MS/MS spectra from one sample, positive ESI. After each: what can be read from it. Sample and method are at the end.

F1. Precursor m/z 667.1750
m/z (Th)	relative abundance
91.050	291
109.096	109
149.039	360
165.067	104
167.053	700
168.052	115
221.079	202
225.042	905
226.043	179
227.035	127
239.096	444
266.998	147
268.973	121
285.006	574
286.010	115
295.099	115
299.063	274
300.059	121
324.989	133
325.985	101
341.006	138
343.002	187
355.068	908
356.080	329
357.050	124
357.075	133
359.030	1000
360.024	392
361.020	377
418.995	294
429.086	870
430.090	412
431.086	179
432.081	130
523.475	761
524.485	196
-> Reads as siloxane background ion. Confidence 0.95. Retention time: 475 s.

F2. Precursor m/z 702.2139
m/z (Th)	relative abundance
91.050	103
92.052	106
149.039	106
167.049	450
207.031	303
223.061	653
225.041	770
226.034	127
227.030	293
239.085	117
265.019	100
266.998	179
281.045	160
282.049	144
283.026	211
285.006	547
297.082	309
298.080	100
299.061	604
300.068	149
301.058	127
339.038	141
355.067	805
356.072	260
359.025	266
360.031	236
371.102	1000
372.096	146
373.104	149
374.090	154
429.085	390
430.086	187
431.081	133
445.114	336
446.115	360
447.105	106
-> Reads as siloxane background ion. This scan alone may not settle the call. Confidence 0.93. Retention time: 476 s.

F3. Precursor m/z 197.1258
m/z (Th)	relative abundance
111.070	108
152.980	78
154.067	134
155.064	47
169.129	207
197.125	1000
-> Ion formula probably C8H18N2NaO2+. Retention time: 486 s.

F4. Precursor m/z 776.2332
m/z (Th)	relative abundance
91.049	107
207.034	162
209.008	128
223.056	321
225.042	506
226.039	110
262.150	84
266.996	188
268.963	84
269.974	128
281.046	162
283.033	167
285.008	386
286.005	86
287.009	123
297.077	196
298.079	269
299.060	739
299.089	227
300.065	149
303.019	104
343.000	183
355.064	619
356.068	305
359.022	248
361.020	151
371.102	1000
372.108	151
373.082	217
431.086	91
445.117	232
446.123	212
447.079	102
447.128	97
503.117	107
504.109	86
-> Reads as siloxane background ion. Confidence 0.95. Retention time: 505 s.

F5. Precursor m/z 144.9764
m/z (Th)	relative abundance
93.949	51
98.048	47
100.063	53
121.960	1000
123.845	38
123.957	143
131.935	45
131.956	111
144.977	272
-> Reads as inorganic or metal-containing ion. Confidence 0.80. Retention time: 509 s.

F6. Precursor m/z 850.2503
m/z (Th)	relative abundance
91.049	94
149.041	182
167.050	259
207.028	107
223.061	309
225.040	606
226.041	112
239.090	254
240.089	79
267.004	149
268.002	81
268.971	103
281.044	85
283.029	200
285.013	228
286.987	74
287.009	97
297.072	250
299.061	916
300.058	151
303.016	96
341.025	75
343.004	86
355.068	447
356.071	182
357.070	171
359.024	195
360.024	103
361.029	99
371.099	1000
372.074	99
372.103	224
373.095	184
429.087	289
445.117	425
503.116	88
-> Reads as siloxane background ion. Confidence 0.95. Retention time: 532 s.

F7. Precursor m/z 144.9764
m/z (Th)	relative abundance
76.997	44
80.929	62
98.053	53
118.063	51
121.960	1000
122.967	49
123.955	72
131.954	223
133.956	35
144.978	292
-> Reads as inorganic or metal-containing ion. This scan alone may not settle the call. Confidence 0.74. Retention time: 540 s.

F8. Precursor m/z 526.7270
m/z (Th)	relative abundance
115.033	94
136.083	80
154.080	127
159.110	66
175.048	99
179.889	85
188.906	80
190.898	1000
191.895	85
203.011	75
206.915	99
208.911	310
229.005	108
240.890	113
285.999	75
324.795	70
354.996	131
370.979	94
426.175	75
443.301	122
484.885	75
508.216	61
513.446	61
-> Reads as inorganic or metal-containing ion. This scan alone may not settle the call. Confidence 0.74. Retention time: 545 s.

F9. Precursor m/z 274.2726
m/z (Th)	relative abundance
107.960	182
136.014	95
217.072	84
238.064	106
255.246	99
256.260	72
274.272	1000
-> Ion formula probably C16H36NO2+. This scan alone may not settle the call. Retention time: 549 s.

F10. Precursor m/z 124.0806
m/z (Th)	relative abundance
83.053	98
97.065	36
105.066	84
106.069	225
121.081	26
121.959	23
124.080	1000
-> Neutral losses: H2O to 106.069. Retention time: 561 s.

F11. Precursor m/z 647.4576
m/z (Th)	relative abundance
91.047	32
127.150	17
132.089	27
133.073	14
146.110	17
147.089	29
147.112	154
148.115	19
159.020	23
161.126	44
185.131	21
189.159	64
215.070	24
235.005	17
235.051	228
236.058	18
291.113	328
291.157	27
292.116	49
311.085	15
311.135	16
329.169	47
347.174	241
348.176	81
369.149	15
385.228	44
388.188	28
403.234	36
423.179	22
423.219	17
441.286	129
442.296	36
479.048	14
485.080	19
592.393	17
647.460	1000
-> C42H64O3P+; most likely C42H63O3P as [M+H]+. No structure assigned. This scan alone may not settle the call. Confidence 0.90. Retention time: 562 s.
Candidates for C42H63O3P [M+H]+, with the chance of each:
Irgafos 168, CC(C)(C)c1ccc(OP(Oc2ccc(C(C)(C)C)cc2C(C)(C)C)Oc2ccc(C(C)(C)C)cc2C(C)(C)C)c(C(C)(C)C)c1, p=30%
tris(3,5-ditert-butylphenyl) phosphite, CC(C)(C)c1cc(OP(Oc2cc(C(C)(C)C)cc(C(C)(C)C)c2)Oc2cc(C(C)(C)C)cc(C(C)(C)C)c2)cc(C(C)(C)C)c1, p=6%
none of these, p=64%
Annotated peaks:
m/z 159.020 C6H8O3P+
m/z 185.131 C14H17+
m/z 235.051 C12H12O3P+
m/z 291.113 C16H20O3P+
m/z 347.174 C20H28O3P+
m/z 647.460 C42H64O3P+ precursor

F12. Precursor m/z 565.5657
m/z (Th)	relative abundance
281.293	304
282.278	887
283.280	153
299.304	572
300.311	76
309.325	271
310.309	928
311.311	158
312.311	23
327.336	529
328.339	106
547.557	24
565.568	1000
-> Likely N-[2-(hexadecanoylamino)ethyl]octadecanamide, CCCCCCCCCCCCCCCCCC(=O)NCCNC(=O)CCCCCCCCCCCCCCC or a close isomer (C36H72N2O2, [M+H]+). Confidence 0.73. Retention time: 569 s.
Candidates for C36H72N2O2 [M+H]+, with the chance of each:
N-[2-(hexadecanoylamino)ethyl]octadecanamide, CCCCCCCCCCCCCCCCCC(=O)NCCNC(=O)CCCCCCCCCCCCCCC, p=73%
none of these, p=27%
Annotated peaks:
m/z 281.293 C18H37N2+
m/z 282.278 C18H36NO+
m/z 299.304 C18H39N2O+
m/z 309.325 C20H41N2+
m/z 310.309 C20H40NO+
m/z 327.336 C20H43N2O+
m/z 565.568 C36H73N2O2+ precursor

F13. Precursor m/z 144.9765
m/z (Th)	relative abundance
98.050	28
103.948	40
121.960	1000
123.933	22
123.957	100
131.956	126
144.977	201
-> Reads as inorganic or metal-containing ion. Confidence 0.80. Retention time: 572 s.

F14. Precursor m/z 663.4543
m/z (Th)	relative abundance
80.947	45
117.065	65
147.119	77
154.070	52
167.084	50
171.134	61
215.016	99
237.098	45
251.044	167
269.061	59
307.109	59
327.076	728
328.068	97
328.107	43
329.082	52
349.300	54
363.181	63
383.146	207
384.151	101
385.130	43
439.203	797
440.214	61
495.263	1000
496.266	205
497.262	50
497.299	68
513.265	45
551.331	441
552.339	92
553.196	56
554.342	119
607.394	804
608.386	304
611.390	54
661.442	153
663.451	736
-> C42H64O4P+; most likely C42H63O4P as [M+H]+. No structure assigned. This scan alone may not settle the call. Confidence 0.81. Retention time: 573 s.
Candidates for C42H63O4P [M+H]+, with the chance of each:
Tris(2,4-di-tert-butylphenyl)phosphate, CC(C)(C)c1ccc(OP(=O)(Oc2ccc(C(C)(C)C)cc2C(C)(C)C)Oc2ccc(C(C)(C)C)cc2C(C)(C)C)c(C(C)(C)C)c1, p=39%
none of these, p=61%
Annotated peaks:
m/z 251.044 C12H12O4P+
m/z 327.076 C18H16O4P+
m/z 439.203 C26H32O4P+
m/z 495.263 C30H40O4P+ (C12H24 lost)
m/z 663.451 C42H64O4P+ precursor

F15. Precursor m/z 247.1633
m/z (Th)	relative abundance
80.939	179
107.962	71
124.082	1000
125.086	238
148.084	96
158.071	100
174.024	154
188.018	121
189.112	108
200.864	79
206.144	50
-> Ion formula probably C11H23N2O4+. This scan alone may not settle the call. Much of the strong signal is not assigned to this ion. Retention time: 594 s.

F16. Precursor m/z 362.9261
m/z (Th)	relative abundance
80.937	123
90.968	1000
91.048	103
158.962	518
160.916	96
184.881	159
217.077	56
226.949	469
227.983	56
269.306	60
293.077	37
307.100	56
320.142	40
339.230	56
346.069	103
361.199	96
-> Reads as inorganic or metal-containing ion. This scan alone may not settle the call. Confidence 0.77. Retention time: 598 s.

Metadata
Organism listed for the study: Homo sapiens
Mass spectrometer: maXis
Run details: setting: aerobic; extract: SPE, 100% methanol elution; medium: tryptic soy broth; method: C18 reverse phase, positive ESI, maXis Impact HD; material: culture supernatant; strain: Escherichia coli MS 124-1
Data set: HMP cultures full set
MassIVE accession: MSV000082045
